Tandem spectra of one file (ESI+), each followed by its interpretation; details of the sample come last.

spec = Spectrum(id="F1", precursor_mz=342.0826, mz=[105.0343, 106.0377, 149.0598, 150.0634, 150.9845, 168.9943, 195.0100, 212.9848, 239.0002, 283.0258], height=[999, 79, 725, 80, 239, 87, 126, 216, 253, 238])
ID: Likely calcium adduct ion: CaC17H19N2OCl+. Retention time: 6.0 min.

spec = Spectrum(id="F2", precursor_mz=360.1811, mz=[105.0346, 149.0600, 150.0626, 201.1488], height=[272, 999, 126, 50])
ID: Composition C20H26NO5+; not identified further. A better scan would help confirm this. Retention time: 6.0 min.
Peak assignments: 201.1488 C11H21O3+ (C9H5NO2 lost) | 149.0600 C9H9O2+ | 105.0346 C7H5O+

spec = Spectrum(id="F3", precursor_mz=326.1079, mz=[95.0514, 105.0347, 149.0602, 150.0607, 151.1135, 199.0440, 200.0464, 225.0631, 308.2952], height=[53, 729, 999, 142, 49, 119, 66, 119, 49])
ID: Formula candidates: C15H20NO5S+ 0.20. By mass alone: 95.0514 C6H7O+. Retention time: 6.1 min.

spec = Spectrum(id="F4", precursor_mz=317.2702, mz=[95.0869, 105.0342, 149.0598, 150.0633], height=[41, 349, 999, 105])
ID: Ion C18H37O4+, likely [M+H]+ of C18H36O4; structure open. Retention time: 6.2 min.

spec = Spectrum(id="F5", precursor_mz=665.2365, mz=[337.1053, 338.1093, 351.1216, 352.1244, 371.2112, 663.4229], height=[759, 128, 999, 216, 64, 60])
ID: Formula candidates: C32H42O13P+ 0.12. Retention time: 6.4 min.

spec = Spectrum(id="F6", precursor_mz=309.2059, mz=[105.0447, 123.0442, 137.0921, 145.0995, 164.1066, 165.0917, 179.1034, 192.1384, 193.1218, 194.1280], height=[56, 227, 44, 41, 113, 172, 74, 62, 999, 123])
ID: Ion C18H29O4+, likely [M+H]+ of C18H28O4; structure open. Retention time: 6.4 min.
Peak assignments: 193.1218 C12H17O2+ (C6H12O2 lost) | 165.0917 C10H13O2+ (C8H16O2 lost) | 123.0442 C7H7O2+ (C11H22O2 lost)

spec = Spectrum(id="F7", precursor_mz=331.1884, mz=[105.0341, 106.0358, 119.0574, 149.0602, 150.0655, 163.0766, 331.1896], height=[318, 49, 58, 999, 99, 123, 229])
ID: Tentatively 2-(2-heptoxyethoxy)ethyl benzoate, CCCCCCCOCCOCCOC(=O)c1ccccc1 (C18H28O4, [M+Na]+). Retention time: 6.4 min.
Ranked candidates for C18H28O4 [M+Na]+: 2-(2-heptoxyethoxy)ethyl benzoate, CCCCCCCOCCOCCOC(=O)c1ccccc1, p=0.58 | something else, p=0.42
Peak assignments: 331.1896 precursor | 163.0766 C10H11O2+ (C8H17NaO2 lost) | 149.0602 C9H9O2+ (C9H19NaO2 lost) | 105.0341 C7H5O+

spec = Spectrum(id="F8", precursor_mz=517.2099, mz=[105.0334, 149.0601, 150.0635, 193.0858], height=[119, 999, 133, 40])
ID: Best ion formula, uncertain: C27H33O10+. Retention time: 6.5 min.
Ranked candidates for C27H32O10 [M+H]+: O=C(CCCC(=O)OCCOCCOC(=O)c1ccccc1)OCCOCCOC(=O)c1ccccc1 (in silico), p=0.15 | CC(C)(C(=O)OCCOCCOC(=O)c1ccccc1)C(=O)OCCOCCOC(=O)c1ccccc1 (in silico), p=0.03 | something else, p=0.82
Peak assignments: 193.0858 C11H13O3+ | 149.0601 C9H9O2+ | 105.0334 C7H5O+

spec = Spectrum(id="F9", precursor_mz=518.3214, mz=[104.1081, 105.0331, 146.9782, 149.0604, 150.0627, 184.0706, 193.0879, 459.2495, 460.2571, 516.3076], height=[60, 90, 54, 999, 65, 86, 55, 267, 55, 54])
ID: Likely the lipid LPC 16:0 (C24H50NO7P, [M+Na]+). Retention time: 6.5 min.
Peak assignments: 459.2495 C21H41NaO7P+ (C3H9N lost) | 193.0879 C11H13O3+ | 149.0604 C9H9O2+ | 104.1081 C5H14NO+

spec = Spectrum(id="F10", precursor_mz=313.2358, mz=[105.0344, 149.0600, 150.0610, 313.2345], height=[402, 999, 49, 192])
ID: Formula candidates: C16H34NaO4+ 0.09. Retention time: 6.5 min.

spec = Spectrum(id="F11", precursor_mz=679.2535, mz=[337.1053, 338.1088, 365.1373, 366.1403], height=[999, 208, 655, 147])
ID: Ion C38H40NaO10+, likely [2M+Na]+ of C19H20O5; structure open. Another ion of the same compound would help confirm this. Retention time: 6.6 min.

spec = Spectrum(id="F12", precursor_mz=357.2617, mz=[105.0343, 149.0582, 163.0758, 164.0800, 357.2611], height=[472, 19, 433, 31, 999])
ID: No confident match or formula. Retention time: 6.6 min.

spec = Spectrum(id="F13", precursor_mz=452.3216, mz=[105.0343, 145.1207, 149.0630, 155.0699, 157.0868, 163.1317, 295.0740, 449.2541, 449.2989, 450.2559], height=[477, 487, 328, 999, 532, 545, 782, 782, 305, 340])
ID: Likely Bis[2-(2-butoxyethoxy)ethyl] hexandioate, CCCCOCCOCCOC(=O)CCCCC(=O)OCCOCCOCCCC or a close isomer (C22H42O8, [M+NH4]+). Some main peaks are unassigned, so the spectrum may be mixed. Retention time: 6.7 min.

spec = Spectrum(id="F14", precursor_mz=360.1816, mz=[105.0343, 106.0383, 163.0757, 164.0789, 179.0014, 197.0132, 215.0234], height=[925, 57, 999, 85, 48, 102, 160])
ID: Tentatively Di(propylene glycol) dibenzoate, CC(COCC(C)OC(=O)c1ccccc1)OC(=O)c1ccccc1 (C20H22O5, [M+NH4]+). Retention time: 6.7 min.
Ranked candidates for C20H22O5 [M+NH4]+: Di(propylene glycol) dibenzoate, CC(COCC(C)OC(=O)c1ccccc1)OC(=O)c1ccccc1, p=0.62 | 2-(2-benzoyloxypropoxy)propyl benzoate, CC(COC(=O)c1ccccc1)OCC(C)OC(=O)c1ccccc1, p=0.14 | 2-(1-benzoyloxypropan-2-yloxy)propyl benzoate, CC(COC(=O)c1ccccc1)OC(C)COC(=O)c1ccccc1, p=0.06 | 3-(3-benzoyloxypropoxy)propyl benzoate, O=C(OCCCOCCCOC(=O)c1ccccc1)c1ccccc1, p=0.04 | something else, p=0.14
Peak assignments: 163.0757 C10H11O2+ (C10H15NO3 lost) | 105.0343 C7H5O+

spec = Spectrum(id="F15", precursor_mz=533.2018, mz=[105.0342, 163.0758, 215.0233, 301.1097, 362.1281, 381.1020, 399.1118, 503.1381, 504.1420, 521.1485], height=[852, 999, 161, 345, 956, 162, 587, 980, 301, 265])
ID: Best ion formula, uncertain: C26H26FN8O4+. This spectrum alone may not be enough to confirm it. Retention time: 6.7 min.
Ranked candidates for C26H25FN8O4 [M+H]+: C#CCN(Cc1cc2c(=O)[nH]c(C)nc2cc1C)c1ccc(C(=O)NC(CCc2nn[nH]n2)C(=O)O)c(F)c1, p=0.43 | something else, p=0.57

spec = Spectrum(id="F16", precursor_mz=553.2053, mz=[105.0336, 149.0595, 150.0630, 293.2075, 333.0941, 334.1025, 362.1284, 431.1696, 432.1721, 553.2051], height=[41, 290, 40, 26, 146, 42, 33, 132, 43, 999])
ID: Best ion formula, uncertain: C28H34NaO10+. A better scan would help confirm this. Retention time: 6.8 min.
Peak assignments: 553.2051 precursor | 333.0941 C15H18NaO7+ | 105.0336 C7H5O+

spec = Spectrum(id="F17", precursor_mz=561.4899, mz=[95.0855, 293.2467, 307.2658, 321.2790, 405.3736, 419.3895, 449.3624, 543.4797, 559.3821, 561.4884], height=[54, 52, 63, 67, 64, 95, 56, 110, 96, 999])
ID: Best ion formula, uncertain: C36H65O4+. Class: Fatty Acyls. Retention time: 6.8 min.
Peak assignments: 561.4884 precursor | 543.4797 C36H63O3+ (H2O lost) | 449.3624 C28H49O4+ (C8H16 lost) | 419.3895 C28H51O2+ (C8H14O2 lost) | 405.3736 C27H49O2+ (C9H16O2 lost) | 321.2790 C21H37O2+ | 307.2658 C20H35O2+ | 293.2467 C19H33O2+ | 95.0855 C7H11+

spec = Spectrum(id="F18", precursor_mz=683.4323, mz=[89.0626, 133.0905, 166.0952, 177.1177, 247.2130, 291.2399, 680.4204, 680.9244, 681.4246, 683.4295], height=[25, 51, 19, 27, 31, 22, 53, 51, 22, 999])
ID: Best ion formula, uncertain: C35H64NaO11+. A better scan would help confirm this. Retention time: 7.0 min.

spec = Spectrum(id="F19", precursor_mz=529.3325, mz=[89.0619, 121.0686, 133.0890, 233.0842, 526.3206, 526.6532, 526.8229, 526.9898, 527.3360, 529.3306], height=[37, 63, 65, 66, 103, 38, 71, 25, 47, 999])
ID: By mass alone: 89.0619 C4H9O2+. Retention time: 7.1 min.

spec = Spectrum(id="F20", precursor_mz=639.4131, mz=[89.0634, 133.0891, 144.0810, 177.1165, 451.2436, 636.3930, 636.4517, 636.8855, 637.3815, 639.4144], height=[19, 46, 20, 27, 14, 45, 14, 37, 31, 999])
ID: Best ion formula, uncertain: C33H60NaO10+. A better scan would help confirm this. Retention time: 7.1 min.

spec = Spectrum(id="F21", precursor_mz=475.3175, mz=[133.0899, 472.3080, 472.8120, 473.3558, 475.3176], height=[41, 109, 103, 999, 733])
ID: Best ion formula, uncertain: C27H43N2O5+. This spectrum alone may not be enough to confirm it. Some main peaks are unassigned, so the spectrum may be mixed. Retention time: 7.2 min.

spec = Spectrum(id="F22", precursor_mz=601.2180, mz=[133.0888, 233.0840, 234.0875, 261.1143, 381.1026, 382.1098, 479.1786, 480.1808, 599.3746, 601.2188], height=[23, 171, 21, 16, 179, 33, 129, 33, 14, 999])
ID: Best ion formula, uncertain: C25H38NaO15+. This spectrum alone may not be enough to confirm it. Retention time: 7.2 min.
Peak assignments: 601.2188 precursor | 261.1143 C15H17O4+ | 233.0840 C13H13O4+

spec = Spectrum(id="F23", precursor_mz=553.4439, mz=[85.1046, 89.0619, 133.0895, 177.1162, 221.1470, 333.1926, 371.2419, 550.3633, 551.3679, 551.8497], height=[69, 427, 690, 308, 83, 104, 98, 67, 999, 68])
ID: Best ion formula, uncertain: C28H61N2O8+. Another ion of the same compound would help confirm this. Retention time: 7.3 min.
Peak assignments: 371.2419 C15H35N2O8+ (C13H26 lost)

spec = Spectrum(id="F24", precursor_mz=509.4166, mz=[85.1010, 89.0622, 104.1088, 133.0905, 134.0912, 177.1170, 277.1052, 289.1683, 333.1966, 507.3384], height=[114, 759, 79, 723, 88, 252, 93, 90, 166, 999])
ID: By mass alone: 104.1088 C5H14NO+, 85.1010 C6H13+. Retention time: 7.3 min.

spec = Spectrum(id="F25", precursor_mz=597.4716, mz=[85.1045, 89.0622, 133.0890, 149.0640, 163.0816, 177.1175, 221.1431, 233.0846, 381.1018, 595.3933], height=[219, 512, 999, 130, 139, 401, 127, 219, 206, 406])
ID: Not annotated. Retention time: 7.3 min.

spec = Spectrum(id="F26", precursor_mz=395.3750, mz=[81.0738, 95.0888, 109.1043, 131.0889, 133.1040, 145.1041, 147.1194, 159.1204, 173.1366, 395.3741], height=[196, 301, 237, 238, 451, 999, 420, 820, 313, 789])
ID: Not annotated. Retention time: 7.9 min.

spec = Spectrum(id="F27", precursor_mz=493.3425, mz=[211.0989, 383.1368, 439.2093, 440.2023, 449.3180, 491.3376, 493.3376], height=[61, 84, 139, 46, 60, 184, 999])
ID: Best ion formula, uncertain: C29H46N2NaO3+. Another ion of the same compound would help confirm this. Retention time: 8.0 min.

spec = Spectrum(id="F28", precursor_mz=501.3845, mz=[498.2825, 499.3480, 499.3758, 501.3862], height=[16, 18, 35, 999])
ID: Best ion formula, uncertain: C32H51O4+. What was isolated is the M+2 isotope of that ion. Retention time: 8.2 min.

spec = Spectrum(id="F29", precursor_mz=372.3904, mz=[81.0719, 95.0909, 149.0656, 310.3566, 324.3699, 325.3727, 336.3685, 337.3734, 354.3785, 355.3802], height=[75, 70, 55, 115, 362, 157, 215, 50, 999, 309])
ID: Precursor loses H2O to 354.3785, 2 H2O to 336.3685. By mass alone: 81.0719 C6H9+. Retention time: 8.5 min.

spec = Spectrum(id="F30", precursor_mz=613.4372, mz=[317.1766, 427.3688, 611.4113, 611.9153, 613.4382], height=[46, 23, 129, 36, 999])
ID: Best ion formula, uncertain: C32H62NaO9+. Another ion of the same compound would help confirm this. Retention time: 8.5 min.

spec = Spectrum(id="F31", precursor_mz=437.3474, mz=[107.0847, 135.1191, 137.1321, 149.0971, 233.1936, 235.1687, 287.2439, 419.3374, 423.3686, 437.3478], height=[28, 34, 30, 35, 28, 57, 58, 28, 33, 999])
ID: Composition C30H45O2+; not identified further. A better scan would help confirm this. Retention time: 8.9 min.
Ranked candidates for C30H44O2 [M+H]+: CC1CCC2(C)CCC3(C)C(=CC(=O)C4C5(C)C=CC(=O)C(C)(C)C5CCC43C)C2C1C (in silico), p=0.07 | CC1(C)CCC2(C)CCC3(C)C(=CC(=O)C4C5(C)C=CC(=O)C(C)(C)C5CCC43C)C2C1 (in silico), p=0.07 | something else, p=0.86
Peak assignments: 437.3478 precursor | 419.3374 C30H43O+ (H2O lost) | 235.1687 C15H23O2+ | 233.1936 C16H25O+ | 149.0971 C10H13O+ | 137.1321 C10H17+ | 135.1191 C10H15+ | 107.0847 C8H11+

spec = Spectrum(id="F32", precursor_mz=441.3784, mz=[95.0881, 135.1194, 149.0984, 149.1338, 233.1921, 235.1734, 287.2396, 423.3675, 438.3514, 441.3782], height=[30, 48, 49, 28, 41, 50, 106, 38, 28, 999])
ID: Tentatively 11-oxo-alpha-amyrin, CC1CCC2(C)CCC3(C)C(=CC(=O)C4C5(C)CCC(O)C(C)(C)C5CCC43C)C2C1C (C30H48O2, [M+H]+). Class: Prenol lipids. Retention time: 8.9 min.
Ranked candidates for C30H48O2 [M+H]+: 11-oxo-alpha-amyrin, CC1CCC2(C)CCC3(C)C(=CC(=O)C4C5(C)CCC(O)C(C)(C)C5CCC43C)C2C1C, p=0.70 | 11-oxo-beta-amyrin, CC1(C)CCC2(C)CCC3(C)C(=CC(=O)C4C5(C)CCC(O)C(C)(C)C5CCC43C)C2C1, p=0.16 | something else, p=0.14
Peak assignments: 441.3782 precursor | 423.3675 C30H47O+ (H2O lost) | 287.2396 C20H31O+ (C10H18O lost) | 233.1921 C16H25O+ | 149.1338 C11H17+ | 149.0984 C10H13O+

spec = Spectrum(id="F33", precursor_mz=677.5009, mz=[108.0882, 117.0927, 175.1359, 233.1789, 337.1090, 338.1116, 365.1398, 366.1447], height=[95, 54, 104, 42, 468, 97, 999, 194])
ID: Best ion formula, uncertain: C37H70N2NaO7+. A better scan would help confirm this. Retention time: 9.0 min.

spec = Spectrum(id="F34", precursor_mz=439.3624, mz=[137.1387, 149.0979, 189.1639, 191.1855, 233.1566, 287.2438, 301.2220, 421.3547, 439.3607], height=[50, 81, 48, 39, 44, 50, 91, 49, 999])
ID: Composition C30H47O2+; not identified further. A better scan would help confirm this. Retention time: 9.1 min.

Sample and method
Source: Homo sapiens
Instrument: maXis
Preparation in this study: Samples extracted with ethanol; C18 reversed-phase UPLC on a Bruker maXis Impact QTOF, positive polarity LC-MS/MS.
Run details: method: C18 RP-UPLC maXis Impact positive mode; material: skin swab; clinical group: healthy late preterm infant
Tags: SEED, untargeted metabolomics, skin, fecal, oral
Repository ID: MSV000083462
